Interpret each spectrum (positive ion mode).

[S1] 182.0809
91.054, 83 "C7H7+ (loss of C2H5NO3)"; 119.049, 67 "C8H7O+ (loss of CH5NO2)"; 123.045, 75 "C7H7O2+ (loss of C2H5NO)"; 136.076, 100 "C8H10NO+ (loss of CH2O2)"
Result: [M+H]+ of C9H11NO3; a weak lead is Tyrosine, NC(Cc1ccc(O)cc1)C(=O)O or something close to it. Likely class: Carboxylic acids and derivatives. Elutes at 1038 s. Collision energy 50.
Ranked candidates for C9H11NO3 [M+H]+: Tyrosine, NC(Cc1ccc(O)cc1)C(=O)O (0.43) | 3-Hydroxyphenylalanine, NC(Cc1cccc(O)c1)C(=O)O (0.06) | o-Tyrosine, NC(Cc1ccccc1O)C(=O)O (0.03) | none of these (0.48)

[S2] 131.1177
69.070, 37 "C5H9+ (loss of CH6N2O)"; 72.081, 30 "C4H10N+ (loss of C2H5NO)"; 84.081, 25 "C5H10N+ (loss of CH5NO)"; 85.084, 81; 86.096, 100 "C5H12N+ (loss of CH3NO)"; 114.092, 19 "C6H12NO+ (loss of NH3)"; 131.118, 23 "C6H15N2O+ (precursor)"
Result: [M+H]+ of C6H14N2O; best candidate, uncertain: N-(5-aminopentyl)formamide, NCCCCCNC=O. Elutes at 1038 s. Collision energy 50.
Ranked candidates for C6H14N2O [M+H]+: N-(5-aminopentyl)formamide, NCCCCCNC=O (0.65) | none of these (0.35)

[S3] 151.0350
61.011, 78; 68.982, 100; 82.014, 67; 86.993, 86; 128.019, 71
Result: Likely magnesium adduct ion: MgC5H7N2O2+. Elutes at 1038 s. Collision energy 50.

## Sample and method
Instrument: Thermo Orbitrap Exploris 240
Run type: pooled QC
Sample metadata: material: Bacterial cells
Title: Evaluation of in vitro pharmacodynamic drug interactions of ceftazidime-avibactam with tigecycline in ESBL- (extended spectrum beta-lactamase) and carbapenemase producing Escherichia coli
